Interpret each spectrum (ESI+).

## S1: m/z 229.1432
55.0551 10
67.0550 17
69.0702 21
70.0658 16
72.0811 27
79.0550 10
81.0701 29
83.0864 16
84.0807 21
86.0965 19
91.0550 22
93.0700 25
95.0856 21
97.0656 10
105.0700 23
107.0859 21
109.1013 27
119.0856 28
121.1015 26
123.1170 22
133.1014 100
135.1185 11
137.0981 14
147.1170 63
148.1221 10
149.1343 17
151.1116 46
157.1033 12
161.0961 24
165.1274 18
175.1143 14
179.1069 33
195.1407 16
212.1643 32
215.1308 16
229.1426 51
Losses from the precursor: CH2O2 + H2O to 165.1274, C6H10O4 to 83.0864. Small ions: 123.1170 C9H15+, 109.1013 C8H13+, 93.0700 C7H9+, 81.0701 C6H9+, 72.0811 C4H10N+. No confident formula. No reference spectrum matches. RT 209 s.

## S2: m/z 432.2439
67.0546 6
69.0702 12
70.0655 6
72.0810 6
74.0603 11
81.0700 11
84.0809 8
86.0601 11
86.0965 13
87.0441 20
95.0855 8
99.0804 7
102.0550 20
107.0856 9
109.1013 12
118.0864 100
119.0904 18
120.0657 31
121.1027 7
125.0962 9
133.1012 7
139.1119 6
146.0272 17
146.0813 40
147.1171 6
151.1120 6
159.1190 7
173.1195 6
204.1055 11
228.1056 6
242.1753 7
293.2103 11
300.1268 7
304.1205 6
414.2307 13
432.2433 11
Ion formula probably C21H38NO6S+. A better scan would help confirm this. Confidence 0.69. RT 210 s.

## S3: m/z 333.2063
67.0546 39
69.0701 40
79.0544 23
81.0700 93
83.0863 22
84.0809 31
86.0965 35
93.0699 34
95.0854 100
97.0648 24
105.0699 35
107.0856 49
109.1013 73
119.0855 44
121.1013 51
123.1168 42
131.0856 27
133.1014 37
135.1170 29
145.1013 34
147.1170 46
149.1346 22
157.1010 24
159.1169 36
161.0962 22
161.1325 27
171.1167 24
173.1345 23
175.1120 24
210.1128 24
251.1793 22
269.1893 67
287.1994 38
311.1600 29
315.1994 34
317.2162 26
Losses from the precursor: CH2O2 to 287.1994, CH2O2 + H2O to 269.1893. Small ions: 147.1170 C11H15+, 109.1013 C8H13+, 107.0856 C8H11+, 95.0854 C7H11+, 81.0700 C6H9+. No confident formula. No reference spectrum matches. RT 211 s.

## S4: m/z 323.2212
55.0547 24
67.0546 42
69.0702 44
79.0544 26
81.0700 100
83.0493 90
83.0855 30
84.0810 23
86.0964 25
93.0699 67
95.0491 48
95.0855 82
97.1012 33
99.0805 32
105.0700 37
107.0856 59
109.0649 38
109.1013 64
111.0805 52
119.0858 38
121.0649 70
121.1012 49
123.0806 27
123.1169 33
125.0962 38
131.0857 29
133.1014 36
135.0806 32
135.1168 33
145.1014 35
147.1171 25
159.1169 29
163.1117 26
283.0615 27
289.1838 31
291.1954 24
Losses from the precursor: CH4O to 291.1954. Small ions: 109.1013 C8H13+, 107.0856 C8H11+, 95.0855 C7H11+, 93.0699 C7H9+, 81.0700 C6H9+. No confident formula. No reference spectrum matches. RT 213 s.

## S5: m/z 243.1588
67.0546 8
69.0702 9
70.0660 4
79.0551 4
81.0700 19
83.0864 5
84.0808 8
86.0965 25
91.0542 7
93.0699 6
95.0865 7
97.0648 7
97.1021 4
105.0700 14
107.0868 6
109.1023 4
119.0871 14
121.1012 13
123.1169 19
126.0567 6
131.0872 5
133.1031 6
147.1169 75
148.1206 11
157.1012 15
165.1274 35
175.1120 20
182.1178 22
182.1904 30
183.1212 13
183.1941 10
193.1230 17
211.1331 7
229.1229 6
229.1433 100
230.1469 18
Small ions: 123.1169 C9H15+, 86.0965 C5H12N+, 81.0700 C6H9+, 69.0702 C5H9+, 67.0546 C5H7+. Commonly read as 86.0965 (leucine or isoleucine immonium), though other structures fit. No confident formula. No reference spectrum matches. RT 218 s.

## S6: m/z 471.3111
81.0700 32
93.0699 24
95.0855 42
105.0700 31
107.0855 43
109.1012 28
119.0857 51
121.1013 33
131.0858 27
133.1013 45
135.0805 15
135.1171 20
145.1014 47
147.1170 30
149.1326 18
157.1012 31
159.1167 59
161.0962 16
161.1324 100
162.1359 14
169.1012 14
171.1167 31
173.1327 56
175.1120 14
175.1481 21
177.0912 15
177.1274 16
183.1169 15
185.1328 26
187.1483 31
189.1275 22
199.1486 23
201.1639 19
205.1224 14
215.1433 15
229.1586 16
Small ions: 173.1327 C13H17+, 161.1324 C12H17+, 159.1167 C12H15+, 145.1014 C11H13+, 119.0857 C9H11+. No confident formula. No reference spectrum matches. RT 220 s.

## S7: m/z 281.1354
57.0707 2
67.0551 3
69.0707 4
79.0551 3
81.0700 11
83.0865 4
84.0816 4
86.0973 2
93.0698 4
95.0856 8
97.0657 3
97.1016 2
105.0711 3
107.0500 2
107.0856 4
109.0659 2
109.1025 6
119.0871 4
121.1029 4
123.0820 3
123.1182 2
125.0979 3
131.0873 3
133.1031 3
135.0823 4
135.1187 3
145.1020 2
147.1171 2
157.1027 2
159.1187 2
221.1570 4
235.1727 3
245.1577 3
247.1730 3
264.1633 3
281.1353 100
Losses from the precursor: HCl to 245.1577. Small ions: 109.1025 C8H13+, 107.0856 C8H11+, 95.0856 C7H11+, 93.0698 C7H9+, 81.0700 C6H9+. No confident formula. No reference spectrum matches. RT 221 s.

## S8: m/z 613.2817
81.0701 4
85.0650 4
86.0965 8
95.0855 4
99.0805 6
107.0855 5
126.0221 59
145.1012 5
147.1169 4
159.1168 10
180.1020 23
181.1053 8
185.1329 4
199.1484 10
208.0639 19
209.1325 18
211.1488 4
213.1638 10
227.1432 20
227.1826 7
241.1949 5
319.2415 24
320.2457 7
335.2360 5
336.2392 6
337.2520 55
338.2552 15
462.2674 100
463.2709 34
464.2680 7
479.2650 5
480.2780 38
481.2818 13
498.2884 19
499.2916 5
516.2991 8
Peaks explained: 180.1020 C10H14NO2+, 126.0221 C2H8NO3S+. Tentatively 3-Sulfocholyltaurine, CC(CCC(=O)NCCS(=O)(=O)O)C1CCC2C3C(O)CC4CC(OS(=O)(=O)O)CCC4(C)C3CC(O)C12C or a related isomer (C26H45NO10S2, [M+NH4]+). Confidence 0.52. RT 222 s.
Structure candidates for C26H45NO10S2 [M+NH4]+, most likely first: 28% 3-Sulfocholyltaurine, CC(CCC(=O)NCCS(=O)(=O)O)C1CCC2C3C(O)CC4CC(OS(=O)(=O)O)CCC4(C)C3CC(O)C12C; 14% CC(CCC(=O)NCCS(=O)(=O)O)C1CCC2C3C(OS(=O)(=O)O)CC4CC(O)CCC4(C)C3CC(O)C12C; 3% CC(CCC(=O)NCCS(=O)(=O)O)C1CCC2C3C(O)CC4CC(O)CCC4(C)C3CC(OS(=O)(=O)O)C12C (in silico); 55% other

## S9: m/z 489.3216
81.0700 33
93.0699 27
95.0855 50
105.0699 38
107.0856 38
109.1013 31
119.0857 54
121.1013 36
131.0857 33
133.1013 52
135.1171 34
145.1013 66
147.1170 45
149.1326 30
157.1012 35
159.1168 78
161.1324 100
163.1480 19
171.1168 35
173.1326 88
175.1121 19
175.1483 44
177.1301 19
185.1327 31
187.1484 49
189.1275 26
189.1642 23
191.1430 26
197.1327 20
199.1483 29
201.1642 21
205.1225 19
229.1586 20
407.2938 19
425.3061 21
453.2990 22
Losses from the precursor: 2 H2O to 453.2990, CH2O2 + H2O to 425.3061. Small ions: 173.1326 C13H17+, 161.1324 C12H17+, 159.1168 C12H15+, 145.1013 C11H13+, 119.0857 C9H11+. No confident formula. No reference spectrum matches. RT 222 s.

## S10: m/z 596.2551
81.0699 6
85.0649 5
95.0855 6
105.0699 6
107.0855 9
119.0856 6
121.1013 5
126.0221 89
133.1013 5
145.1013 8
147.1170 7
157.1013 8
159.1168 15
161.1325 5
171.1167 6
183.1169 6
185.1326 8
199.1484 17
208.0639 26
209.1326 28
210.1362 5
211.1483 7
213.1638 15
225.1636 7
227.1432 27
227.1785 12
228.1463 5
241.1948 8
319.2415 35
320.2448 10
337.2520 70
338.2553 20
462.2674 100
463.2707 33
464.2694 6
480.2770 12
Tentatively 3-Sulfocholyltaurine, CC(CCC(=O)NCCS(=O)(=O)O)C1CCC2C3C(O)CC4CC(OS(=O)(=O)O)CCC4(C)C3CC(O)C12C or a related isomer (C26H45NO10S2, [M+H]+). Confidence 0.52. RT 224 s.
Structure candidates for C26H45NO10S2 [M+H]+, most likely first: 40% 3-Sulfocholyltaurine, CC(CCC(=O)NCCS(=O)(=O)O)C1CCC2C3C(O)CC4CC(OS(=O)(=O)O)CCC4(C)C3CC(O)C12C; 13% CC(CCC(=O)NCCS(=O)(=O)O)C1CCC2C3C(OS(=O)(=O)O)CC4CC(O)CCC4(C)C3CC(O)C12C; 6% CC(CCC(=O)NCCS(=O)(=O)O)C1CCC2C3C(OS(=O)(=O)O)C(O)C4CC(O)CCC4(C)C3CCC12C; 41% other

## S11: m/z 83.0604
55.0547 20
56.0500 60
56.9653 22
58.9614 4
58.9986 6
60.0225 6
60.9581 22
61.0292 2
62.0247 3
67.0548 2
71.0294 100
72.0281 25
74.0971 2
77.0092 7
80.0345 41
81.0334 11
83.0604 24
Losses from the precursor: HCN to 56.0500. The ion is C4H7N2+. A better scan would help confirm this. Much of the strong signal is not assigned to this ion. RT 226 s.

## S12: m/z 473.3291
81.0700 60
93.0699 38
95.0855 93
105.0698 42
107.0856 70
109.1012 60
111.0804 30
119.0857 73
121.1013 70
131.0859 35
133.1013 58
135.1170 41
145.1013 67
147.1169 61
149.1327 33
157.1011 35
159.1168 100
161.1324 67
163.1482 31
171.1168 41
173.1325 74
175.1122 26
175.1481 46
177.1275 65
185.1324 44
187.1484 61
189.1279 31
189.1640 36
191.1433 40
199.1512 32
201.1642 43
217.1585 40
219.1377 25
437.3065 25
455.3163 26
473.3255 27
Losses from the precursor: 2 H2O to 437.3065. Small ions: 173.1325 C13H17+, 159.1168 C12H15+, 119.0857 C9H11+, 107.0856 C8H11+, 95.0855 C7H11+. No confident formula. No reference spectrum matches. RT 230 s.

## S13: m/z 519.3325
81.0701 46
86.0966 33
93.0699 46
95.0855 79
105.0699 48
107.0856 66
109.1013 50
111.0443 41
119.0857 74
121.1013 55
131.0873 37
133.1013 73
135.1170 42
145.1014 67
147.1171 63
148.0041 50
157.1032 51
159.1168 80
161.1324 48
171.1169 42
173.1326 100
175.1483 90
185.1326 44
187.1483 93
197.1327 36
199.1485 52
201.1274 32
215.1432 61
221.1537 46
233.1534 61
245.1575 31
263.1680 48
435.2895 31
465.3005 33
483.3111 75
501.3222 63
Losses from the precursor: H2O to 501.3222, 2 H2O to 483.3111, 3 H2O to 465.3005. Small ions: 173.1326 C13H17+, 159.1168 C12H15+, 133.1013 C10H13+, 119.0857 C9H11+, 95.0855 C7H11+. No confident formula. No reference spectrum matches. RT 234 s.

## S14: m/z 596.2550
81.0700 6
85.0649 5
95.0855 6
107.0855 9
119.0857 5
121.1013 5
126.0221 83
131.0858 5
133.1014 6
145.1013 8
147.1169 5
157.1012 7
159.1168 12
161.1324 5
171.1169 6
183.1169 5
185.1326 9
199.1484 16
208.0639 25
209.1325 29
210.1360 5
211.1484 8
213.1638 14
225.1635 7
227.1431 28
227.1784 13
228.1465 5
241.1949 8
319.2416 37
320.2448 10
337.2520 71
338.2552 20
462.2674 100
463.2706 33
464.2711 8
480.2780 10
Main product ions: 337.2520 C24H33O+, 319.2416 C24H31+, 209.1325 C16H17+, 126.0221 C2H8NO3S+. Tentatively 3-Sulfocholyltaurine, CC(CCC(=O)NCCS(=O)(=O)O)C1CCC2C3C(O)CC4CC(OS(=O)(=O)O)CCC4(C)C3CC(O)C12C or a related isomer (C26H45NO10S2, [M+H]+). Confidence 0.52. RT 235 s.
Structure candidates for C26H45NO10S2 [M+H]+, most likely first: 40% 3-Sulfocholyltaurine, CC(CCC(=O)NCCS(=O)(=O)O)C1CCC2C3C(O)CC4CC(OS(=O)(=O)O)CCC4(C)C3CC(O)C12C; 13% CC(CCC(=O)NCCS(=O)(=O)O)C1CCC2C3C(OS(=O)(=O)O)CC4CC(O)CCC4(C)C3CC(O)C12C; 6% CC(CCC(=O)NCCS(=O)(=O)O)C1CCC2C3C(OS(=O)(=O)O)C(O)C4CC(O)CCC4(C)C3CCC12C; 41% other

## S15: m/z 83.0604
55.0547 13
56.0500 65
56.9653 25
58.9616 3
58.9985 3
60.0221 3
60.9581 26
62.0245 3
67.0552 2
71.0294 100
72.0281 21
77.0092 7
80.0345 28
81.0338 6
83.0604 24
Losses from the precursor: HCN to 56.0500. The ion is C4H7N2+. A better scan would help confirm this. Much of the strong signal is not assigned to this ion. RT 243 s.

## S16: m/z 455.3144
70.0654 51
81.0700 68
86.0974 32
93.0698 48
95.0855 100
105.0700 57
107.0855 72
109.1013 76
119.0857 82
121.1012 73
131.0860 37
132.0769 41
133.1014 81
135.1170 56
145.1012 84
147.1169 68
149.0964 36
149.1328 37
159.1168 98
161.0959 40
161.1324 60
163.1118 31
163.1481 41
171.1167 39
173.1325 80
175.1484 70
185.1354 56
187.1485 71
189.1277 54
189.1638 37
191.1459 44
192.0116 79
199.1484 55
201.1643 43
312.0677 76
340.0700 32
Small ions: 159.1168 C12H15+, 145.1012 C11H13+, 133.1014 C10H13+, 119.0857 C9H11+, 95.0855 C7H11+. No confident formula. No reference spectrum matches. RT 243 s.

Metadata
Organism or sample type: Mus musculus
Acquired on: Q-Exactive
Preparation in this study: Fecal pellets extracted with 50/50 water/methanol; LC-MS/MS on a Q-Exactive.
Medium: high-fat diet
Setting: In chamber
Treatment: intermittent hypoxia (IHH)
Time: collection 1
Cage: 6
Extract: 50/50 water/methanol
Genotype: LDLR knockout
Latitude and longitude as deposited: 32.84 N, 117.26 W
Material: feces
Dose: 6 weeks
Title: Mouse Fecal Metabolites
MassIVE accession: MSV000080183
